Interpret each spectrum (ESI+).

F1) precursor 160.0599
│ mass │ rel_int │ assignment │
│ 56.0499 │ 999 │ C3H6N+ │
│ 86.0603 │ 673 │ C4H8NO+ │
│ 42.0345 │ 550 │ C2H4N+ │
│ 60.0454 │ 429 │  │
│ 74.0583 │ 344 │  │
│ 45.0342 │ 248 │ C2H5O+ │
│ 132.0640 │ 209 │  │
│ 114.0719 │ 189 │  │
│ 58.0300 │ 188 │  │
│ 114.0555 │ 172 │ C5H8NO2+ │
│ 72.0796 │ 154 │  │
│ 133.0764 │ 146 │  │
│ 70.0262 │ 140 │  │
│ 98.0070 │ 119 │  │
│ 59.0475 │ 78 │  │
│ 130.0680 │ 54 │  │
│ 68.0491 │ 38 │  │
│ 88.0369 │ 31 │  │
│ 85.0707 │ 24 │  │
│ 60.0219 │ 19 │  │
│ 72.1003 │ 16 │  │
│ 42.0578 │ 16 │  │
│ 86.1105 │ 12 │  │
│ 125.0560 │ 11 │  │
│ 58.0560 │ 10 │  │
What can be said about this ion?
Tentative composition C6H10NO4+. May be an in-source fragment. Retention time: 62.5 min.

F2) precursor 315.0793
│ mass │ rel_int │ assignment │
│ 315.0786 │ 999 │ C10H16N2NaO8+ (precursor) │
│ 182.0417 │ 183 │ C6H9NNaO4+ │
│ 257.0706 │ 121 │  │
│ 136.0359 │ 30 │ C5H7NNaO2+ │
│ 45.0439 │ 29 │  │
│ 211.0673 │ 25 │ C7H12N2NaO4+ │
│ 81.0435 │ 22 │  │
│ 122.0421 │ 20 │  │
│ 258.0790 │ 19 │  │
│ 225.0850 │ 18 │ C8H14N2NaO4+ │
│ 92.0053 │ 17 │  │
│ 255.0444 │ 15 │  │
│ 181.0919 │ 15 │  │
│ 121.1022 │ 15 │  │
│ 298.0659 │ 15 │  │
│ 95.0083 │ 13 │  │
│ 239.0621 │ 12 │ C8H12N2NaO5+ │
│ 182.0932 │ 10 │  │
│ 256.1051 │ 10 │  │
│ 135.0898 │ 10 │ C6H12N2Na+ │
│ 271.0913 │ 8 │  │
│ 235.1981 │ 8 │  │
│ 161.0285 │ 7 │  │
│ 165.0817 │ 7 │  │
│ 167.0589 │ 6 │  │
│ 253.0799 │ 5 │  │
Identity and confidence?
[M+Na]+ of C10H16N2O8, probably EDTA, O=C(O)CN(CCN(CC(=O)O)CC(=O)O)CC(=O)O. Class: Carboxylic acids and derivatives. Retention time: 62.5 min.
Possible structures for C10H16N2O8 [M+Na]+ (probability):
  EDTA, O=C(O)CN(CCN(CC(=O)O)CC(=O)O)CC(=O)O 71%
  something else 29%

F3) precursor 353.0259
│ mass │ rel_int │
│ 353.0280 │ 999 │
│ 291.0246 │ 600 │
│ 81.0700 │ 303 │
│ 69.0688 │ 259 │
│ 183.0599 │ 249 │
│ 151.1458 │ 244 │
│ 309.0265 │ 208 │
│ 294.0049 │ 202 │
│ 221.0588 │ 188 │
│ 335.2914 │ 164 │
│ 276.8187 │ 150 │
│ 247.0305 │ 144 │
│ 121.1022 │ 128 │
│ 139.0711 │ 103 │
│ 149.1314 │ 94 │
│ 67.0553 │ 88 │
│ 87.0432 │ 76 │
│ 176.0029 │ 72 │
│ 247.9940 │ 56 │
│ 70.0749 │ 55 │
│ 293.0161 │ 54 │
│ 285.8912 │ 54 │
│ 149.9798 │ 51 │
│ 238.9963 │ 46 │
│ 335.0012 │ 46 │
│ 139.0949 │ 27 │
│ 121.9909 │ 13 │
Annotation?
By mass alone: 149.1314 C11H17+, 87.0432 C4H7O2+, 81.0700 C6H9+, 69.0688 C5H9+. No confident formula. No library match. Retention time: 62.8 min.

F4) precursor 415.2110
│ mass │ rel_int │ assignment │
│ 119.0850 │ 999 │ C9H11+ │
│ 135.0798 │ 211 │ C9H11O+ │
│ 133.0876 │ 166 │  │
│ 111.0446 │ 135 │ C6H7O2+ │
│ 71.0840 │ 131 │  │
│ 129.0530 │ 125 │  │
│ 136.1208 │ 118 │  │
│ 100.1136 │ 94 │  │
│ 73.0281 │ 93 │ C3H5O2+ │
│ 255.1160 │ 71 │  │
│ 117.0698 │ 58 │ C9H9+ │
│ 61.0265 │ 51 │  │
│ 398.1632 │ 41 │  │
│ 123.0443 │ 41 │ C7H7O2+ │
│ 303.2057 │ 38 │  │
│ 181.0812 │ 34 │  │
│ 94.0761 │ 27 │  │
│ 69.0339 │ 25 │  │
│ 313.2237 │ 21 │  │
│ 209.0786 │ 20 │  │
│ 137.0518 │ 18 │  │
Annotation?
Tentative composition C24H31O6+. Retention time: 102.7 min.
Possible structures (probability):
  Dimethyldibenzylidene sorbitol, Cc1ccc(C2OC3COC(c4ccc(C)c(C)c4)OC3C(C(O)CO)O2)cc1C as [M+H]+ 16%
  Schizandrin, COc1cc2c(c(OC)c1OC)-c1c(cc(OC)c(OC)c1OC)CC(C)(O)C(C)C2 as [M+H-H2O]+ 8%
  CCc1ccc(C2OC3COC(c4ccc(CC)cc4)OC3C(C(O)CO)O2)cc1 as [M+H]+ 8%
  something else 68%

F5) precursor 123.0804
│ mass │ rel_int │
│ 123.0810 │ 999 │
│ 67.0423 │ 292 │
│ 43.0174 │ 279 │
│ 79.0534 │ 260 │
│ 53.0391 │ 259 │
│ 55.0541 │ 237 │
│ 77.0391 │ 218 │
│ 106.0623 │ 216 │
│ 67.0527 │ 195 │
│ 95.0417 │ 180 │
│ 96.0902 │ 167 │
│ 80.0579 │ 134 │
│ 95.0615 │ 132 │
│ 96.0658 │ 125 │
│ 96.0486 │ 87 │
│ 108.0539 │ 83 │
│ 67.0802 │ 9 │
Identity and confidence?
Ion C8H11O+, likely [M+H]+ of C8H10O; structure open. Retention time: 112.5 min.

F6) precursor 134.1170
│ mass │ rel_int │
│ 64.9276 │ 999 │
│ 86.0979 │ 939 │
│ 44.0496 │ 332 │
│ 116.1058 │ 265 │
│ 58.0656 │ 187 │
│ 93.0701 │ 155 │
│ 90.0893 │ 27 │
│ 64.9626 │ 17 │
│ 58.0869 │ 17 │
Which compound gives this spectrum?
Ion formula C6H16NO2+; adduct and structure open. This scan alone may not settle the call. Retention time: 115.3 min.

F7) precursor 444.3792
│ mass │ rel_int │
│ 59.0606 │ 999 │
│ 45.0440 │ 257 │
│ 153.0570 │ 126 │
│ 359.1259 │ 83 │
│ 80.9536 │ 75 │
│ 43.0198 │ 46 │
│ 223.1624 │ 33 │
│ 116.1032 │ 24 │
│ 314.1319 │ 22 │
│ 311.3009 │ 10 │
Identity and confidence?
By mass alone: 59.0606 C2H7N2+. Formula candidates: C24H50N3O4+, score 0.40. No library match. Retention time: 117.6 min.

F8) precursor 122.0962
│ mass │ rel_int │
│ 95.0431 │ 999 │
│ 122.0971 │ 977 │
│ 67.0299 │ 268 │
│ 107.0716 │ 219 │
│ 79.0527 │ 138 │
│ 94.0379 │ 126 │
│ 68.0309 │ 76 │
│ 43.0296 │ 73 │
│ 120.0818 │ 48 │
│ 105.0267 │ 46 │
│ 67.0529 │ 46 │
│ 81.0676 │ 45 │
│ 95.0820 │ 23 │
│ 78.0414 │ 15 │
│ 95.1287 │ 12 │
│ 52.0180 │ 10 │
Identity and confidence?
Tentative composition C8H12N+. This spectrum alone may not be enough to confirm it. Retention time: 117.9 min.

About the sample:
Organism: Homo sapiens
Acquired on: 6545 Q-TOF LC/MS
Dataset: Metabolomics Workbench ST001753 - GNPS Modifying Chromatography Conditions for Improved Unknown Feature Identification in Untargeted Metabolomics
Keywords: GNPS
Accession: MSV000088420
